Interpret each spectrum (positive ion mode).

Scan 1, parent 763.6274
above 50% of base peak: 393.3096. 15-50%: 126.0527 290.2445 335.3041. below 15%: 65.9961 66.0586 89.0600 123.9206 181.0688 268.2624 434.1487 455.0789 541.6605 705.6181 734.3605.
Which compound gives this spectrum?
Best ion formula, uncertain: C42H84N4NaO6+. (p = 0.80). RT 289 s.
Annotated peaks: 393.3096 C21H42N2NaO3+; 335.3041 C19H40N2NaO+; 290.2445 C14H32N3O3+; 126.0527 C4H9NNaO2+

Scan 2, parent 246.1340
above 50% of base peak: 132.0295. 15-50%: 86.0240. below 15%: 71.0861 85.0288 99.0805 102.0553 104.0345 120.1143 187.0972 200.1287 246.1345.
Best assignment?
Ion C11H20NO5+, likely [M+H]+ of C11H19NO5; structure open. (p = 0.85). RT 93 s.
Candidates for C11H19NO5 [M+H]+, with the chance of each: 0.12 CCCCCC(=O)CC(NCC(=O)O)C(=O)O (in silico); 0.88 not listed
Annotated peaks: 246.1345 C11H20NO5+ (precursor); 200.1287 C10H18NO3+; 132.0295 C4H6NO4+; 104.0345 C3H6NO3+; 102.0553 C4H8NO2+; 99.0805 C6H11O+; 86.0240 C3H4NO2+; 85.0288 C4H5O2+; 71.0861 C5H11+

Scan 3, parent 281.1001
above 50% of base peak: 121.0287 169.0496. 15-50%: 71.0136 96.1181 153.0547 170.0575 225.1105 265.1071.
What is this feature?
Best ion formula, uncertain: C12H18NaO6+. A better scan would help confirm this. (p = 0.65). RT 49 s.
Annotated peaks: 225.1105 C10H18NaO4+; 170.0575 C8H10O4+•; 169.0496 C8H9O4+; 153.0547 C8H9O3+; 121.0287 C7H5O2+; 71.0136 C3H3O2+

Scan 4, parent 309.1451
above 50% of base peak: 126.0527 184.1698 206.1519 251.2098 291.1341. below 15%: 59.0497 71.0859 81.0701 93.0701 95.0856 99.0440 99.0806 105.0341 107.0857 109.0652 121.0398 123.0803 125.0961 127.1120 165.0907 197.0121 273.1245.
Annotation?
The ion is C15H21N2O5+. A better scan would help confirm this. RT 183 s.

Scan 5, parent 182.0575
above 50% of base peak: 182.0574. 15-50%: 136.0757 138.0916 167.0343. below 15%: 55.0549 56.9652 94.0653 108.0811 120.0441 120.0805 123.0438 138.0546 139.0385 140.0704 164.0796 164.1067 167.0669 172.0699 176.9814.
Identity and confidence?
Low-mass fragments fit 94.0653 C6H8N+, 55.0549 C4H7+. RT 122 s.

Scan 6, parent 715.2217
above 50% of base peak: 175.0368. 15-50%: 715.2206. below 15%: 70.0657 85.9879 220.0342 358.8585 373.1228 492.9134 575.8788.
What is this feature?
Ion C33H40NaO16+, likely [M+Na]+ of C33H40O16; structure open. Another ion of the same compound would help confirm this. (p = 0.88). RT 167 s.
Annotated peaks: 715.2206 C33H40NaO16+ (precursor); 373.1228 C27H17O2+; 220.0342 C9H9NaO5+•; 175.0368 C8H8NaO3+

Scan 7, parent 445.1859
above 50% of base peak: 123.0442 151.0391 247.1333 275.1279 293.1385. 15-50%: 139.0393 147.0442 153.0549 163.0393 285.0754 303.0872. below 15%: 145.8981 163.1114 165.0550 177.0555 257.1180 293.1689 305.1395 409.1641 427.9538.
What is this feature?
Ion C24H29O8+, likely [M+H]+ of C24H28O8; structure open. Likely class: Flavonoids. (p = 0.72). RT 193 s.
Annotated peaks: 409.1641 C24H25O6+; 305.1395 C17H21O5+; 303.0872 C16H15O6+; 293.1385 C16H21O5+; 285.0754 C16H13O5+; 275.1279 C16H19O4+; 257.1180 C16H17O3+; 247.1333 C15H19O3+; 177.0555 C10H9O3+; 165.0550 C9H9O3+; 163.1114 C11H15O+; 163.0393 C9H7O3+; 153.0549 C8H9O3+; 151.0391 C8H7O3+; 147.0442 C9H7O2+; 139.0393 C7H7O3+; 123.0442 C7H7O2+

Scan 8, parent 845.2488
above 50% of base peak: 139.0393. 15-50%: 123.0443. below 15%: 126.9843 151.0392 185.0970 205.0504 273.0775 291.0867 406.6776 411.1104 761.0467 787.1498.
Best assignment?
Low-mass fragments fit 139.0393 C7H7O3+, 123.0443 C7H7O2+. RT 129 s.

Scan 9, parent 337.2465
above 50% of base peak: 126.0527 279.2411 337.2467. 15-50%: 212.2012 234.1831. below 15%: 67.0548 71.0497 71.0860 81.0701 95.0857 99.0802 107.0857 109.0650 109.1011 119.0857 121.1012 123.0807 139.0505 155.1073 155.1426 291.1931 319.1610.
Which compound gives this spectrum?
Likely 2-[3-(decanoylamino)propyl-dimethylazaniumyl]acetate, CCCCCCCCCC(=O)NCCC[N+](C)(C)CC(=O)[O-] (C17H34N2O3, [M+Na]+). (p = 0.71). RT 225 s.
Candidates for C17H34N2O3 [M+Na]+, with the chance of each: 0.71 2-[3-(decanoylamino)propyl-dimethylazaniumyl]acetate, CCCCCCCCCC(=O)NCCC[N+](C)(C)CC(=O)[O-]; 0.29 not listed
Annotated peaks: 337.2467 C17H34N2NaO3+ (precursor); 279.2411 C15H32N2NaO+; 234.1831 C13H25NNaO+; 212.2012 C13H26NO+; 126.0527 C4H9NNaO2+; 95.0857 C7H11+

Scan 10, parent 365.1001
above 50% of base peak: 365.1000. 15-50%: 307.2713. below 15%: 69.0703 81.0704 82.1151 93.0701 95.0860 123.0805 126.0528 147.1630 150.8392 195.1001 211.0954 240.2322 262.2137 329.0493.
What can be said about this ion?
Best ion formula, uncertain: C19H18NaO6+. A better scan would help confirm this. RT 278 s.

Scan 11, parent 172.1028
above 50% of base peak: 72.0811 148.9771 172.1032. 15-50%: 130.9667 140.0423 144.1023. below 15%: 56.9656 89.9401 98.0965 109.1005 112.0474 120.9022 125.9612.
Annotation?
Low-mass fragments fit 98.0965 C6H12N+. RT 84 s.

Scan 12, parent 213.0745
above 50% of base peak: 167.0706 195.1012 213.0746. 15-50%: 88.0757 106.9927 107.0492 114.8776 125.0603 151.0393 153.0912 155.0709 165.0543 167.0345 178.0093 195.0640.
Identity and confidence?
Best ion formula, uncertain: C10H13O5+. (p = 0.85). RT 73 s.
Annotated peaks: 213.0746 C10H13O5+ (precursor); 167.0706 C9H11O3+; 167.0345 C8H7O4+; 165.0543 C9H9O3+; 155.0709 C8H11O3+; 151.0393 C8H7O3+; 125.0603 C7H9O2+; 107.0492 C7H7O+

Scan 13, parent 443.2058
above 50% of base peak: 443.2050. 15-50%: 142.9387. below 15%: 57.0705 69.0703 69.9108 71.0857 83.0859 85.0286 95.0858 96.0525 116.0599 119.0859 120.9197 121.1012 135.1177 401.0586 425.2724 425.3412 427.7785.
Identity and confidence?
Low-mass fragments fit 135.1177 C10H15+, 121.1012 C9H13+, 119.0859 C9H11+, 95.0858 C7H11+, 85.0286 C4H5O2+, 83.0859 C6H11+, 71.0857 C5H11+, 69.0703 C5H9+, 57.0705 C4H9+. RT 310 s.

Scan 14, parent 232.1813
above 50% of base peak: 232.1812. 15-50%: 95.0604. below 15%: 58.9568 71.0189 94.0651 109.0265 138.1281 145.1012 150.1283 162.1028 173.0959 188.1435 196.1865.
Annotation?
Ion C14H22N3+, likely [M+H]+ of C14H21N3; structure open. (p = 0.81). RT 188 s.
Annotated peaks: 232.1812 C14H22N3+ (precursor); 188.1435 C13H18N+; 162.1028 C9H12N3+; 150.1283 C10H16N+; 145.1012 C11H13+; 138.1281 C9H16N+; 95.0604 C5H7N2+; 94.0651 C6H8N+

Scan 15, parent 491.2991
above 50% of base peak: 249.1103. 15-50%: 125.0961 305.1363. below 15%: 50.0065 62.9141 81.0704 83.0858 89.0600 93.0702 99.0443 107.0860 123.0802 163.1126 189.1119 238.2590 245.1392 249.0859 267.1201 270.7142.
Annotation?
Candidate ion formulas, none certain: C26H44NaO7+ (81% of fragment height). Low-mass fragments fit 163.1126 C11H15O+, 125.0961 C8H13O+, 107.0860 C8H11+, 99.0443 C5H7O2+, 93.0702 C7H9+, 81.0704 C6H9+. RT 256 s.

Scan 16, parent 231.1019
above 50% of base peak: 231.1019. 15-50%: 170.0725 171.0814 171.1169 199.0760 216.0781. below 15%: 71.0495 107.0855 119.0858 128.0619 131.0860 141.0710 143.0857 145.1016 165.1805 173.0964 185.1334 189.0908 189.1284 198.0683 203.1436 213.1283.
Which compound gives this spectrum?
Ion C14H15O3+, likely [M+H]+ of C14H14O3; structure open. (p = 0.78). RT 155 s.
Candidates for C14H14O3 [M+H]+, with the chance of each: 0.40 Aucuparin, COc1cc(-c2ccccc2)cc(OC)c1O; 0.60 not listed
Annotated peaks: 231.1019 C14H15O3+ (precursor); 216.0781 C13H12O3+•; 199.0760 C13H11O2+; 198.0683 C13H10O2+•; 189.0908 C12H13O2+; 173.0964 C12H13O+; 171.0814 C12H11O+; 170.0725 C12H10O+•; 145.1016 C11H13+; 143.0857 C11H11+; 141.0710 C11H9+; 131.0860 C10H11+; 128.0619 C10H8+•; 119.0858 C9H11+; 107.0855 C8H11+; 71.0495 C4H7O+

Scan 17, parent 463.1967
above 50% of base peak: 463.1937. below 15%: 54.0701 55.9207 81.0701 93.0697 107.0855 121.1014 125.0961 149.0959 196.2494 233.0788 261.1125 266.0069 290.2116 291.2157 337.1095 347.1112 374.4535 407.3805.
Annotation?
Best ion formula, uncertain: C22H32NaO9+. A better scan would help confirm this. (p = 0.59). RT 259 s.
Annotated peaks: 463.1937 C22H32NaO9+ (precursor); 347.1112 C16H20NaO7+; 261.1125 C15H17O4+; 233.0788 C11H14NaO4+; 149.0959 C10H13O+; 125.0961 C8H13O+; 121.1014 C9H13+; 107.0855 C8H11+; 93.0697 C7H9+; 81.0701 C6H9+

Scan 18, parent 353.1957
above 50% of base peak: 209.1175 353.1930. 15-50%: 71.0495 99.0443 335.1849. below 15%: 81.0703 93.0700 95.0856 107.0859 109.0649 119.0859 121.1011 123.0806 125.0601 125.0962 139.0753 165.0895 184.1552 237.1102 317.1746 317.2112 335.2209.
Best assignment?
Candidate ion formulas, none certain: C19H29O6+ (82% of fragment height). If right, neutral C19H28O6, [M+H]+. Under C19H29O6+: main product ions: 335.1849 C19H27O5+, 317.1746 C19H25O4+, 209.1175 C12H17O3+, 139.0753 C8H11O2+, 125.0962 C8H13O+, 125.0601 C7H9O2+, 123.0806 C8H11O+, 121.1011 C9H13+, 119.0859 C9H11+, 109.0649 C7H9O+, 107.0859 C8H11+, 99.0443 C5H7O2+, 95.0856 C7H11+, 93.0700 C7H9+, 81.0703 C6H9+, 71.0495 C4H7O+. Neutral losses: H2O to 335.1849, 2 H2O to 317.1746. RT 225 s.

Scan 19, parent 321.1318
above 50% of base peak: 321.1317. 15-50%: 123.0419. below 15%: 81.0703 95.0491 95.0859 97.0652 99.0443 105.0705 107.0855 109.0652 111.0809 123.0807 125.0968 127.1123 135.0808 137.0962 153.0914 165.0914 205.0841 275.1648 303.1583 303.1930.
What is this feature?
Ion C15H22NaO6+, likely [M+Na]+ of C15H22O6; structure open. (p = 0.79). RT 200 s.
Annotated peaks: 321.1317 C15H22NaO6+ (precursor); 205.0841 C10H14NaO3+; 165.0914 C10H13O2+; 153.0914 C9H13O2+; 137.0962 C9H13O+; 135.0808 C9H11O+; 127.1123 C8H15O+; 125.0968 C8H13O+; 123.0807 C8H11O+; 123.0419 C5H8NaO2+; 111.0809 C7H11O+; 109.0652 C7H9O+; 107.0855 C8H11+; 105.0705 C8H9+; 99.0443 C5H7O2+; 97.0652 C6H9O+; 95.0859 C7H11+; 95.0491 C6H7O+; 81.0703 C6H9+

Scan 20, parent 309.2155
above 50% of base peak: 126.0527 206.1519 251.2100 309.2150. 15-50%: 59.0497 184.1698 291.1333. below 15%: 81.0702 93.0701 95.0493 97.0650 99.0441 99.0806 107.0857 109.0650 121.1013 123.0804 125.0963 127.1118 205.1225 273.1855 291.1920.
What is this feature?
Low-mass fragments fit 127.1118 C8H15O+, 125.0963 C8H13O+, 123.0804 C8H11O+, 121.1013 C9H13+, 109.0650 C7H9O+, 107.0857 C8H11+, 99.0806 C6H11O+, 99.0441 C5H7O2+, 97.0650 C6H9O+, 95.0493 C6H7O+, 93.0701 C7H9+, 81.0702 C6H9+, 59.0497 C3H7O+. RT 185 s.

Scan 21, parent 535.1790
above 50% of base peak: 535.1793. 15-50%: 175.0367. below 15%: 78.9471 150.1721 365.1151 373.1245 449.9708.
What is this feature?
Best ion formula, uncertain: C24H32NaO12+. RT 51 s.

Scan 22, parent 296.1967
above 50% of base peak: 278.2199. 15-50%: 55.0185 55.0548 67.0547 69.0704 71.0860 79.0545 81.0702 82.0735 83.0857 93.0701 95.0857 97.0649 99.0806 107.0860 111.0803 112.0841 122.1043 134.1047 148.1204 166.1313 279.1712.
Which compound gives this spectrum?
Best ion formula, uncertain: C15H26N3O3+. A better scan would help confirm this. (p = 0.89). RT 228 s.
Annotated peaks: 279.1712 C15H23N2O3+; 111.0803 C7H11O+; 107.0860 C8H11+; 99.0806 C6H11O+; 97.0649 C6H9O+; 95.0857 C7H11+; 93.0701 C7H9+; 83.0857 C6H11+; 81.0702 C6H9+; 79.0545 C6H7+; 71.0860 C5H11+; 69.0704 C5H9+; 67.0547 C5H7+; 55.0548 C4H7+; 55.0185 C3H3O+

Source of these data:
Source: Homo sapiens
Instrument: Q Exactive
Preparation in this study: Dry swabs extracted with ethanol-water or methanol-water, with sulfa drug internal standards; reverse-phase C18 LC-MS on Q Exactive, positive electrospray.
Material: skin swab
Method: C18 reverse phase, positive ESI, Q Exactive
Treatment: bacteriophage therapy with antibiotics
Extract: ethanol-water (1:1)
Time: day 5
Clinical group: Staphylococcus aureus device infection
Project: Bacteriophage
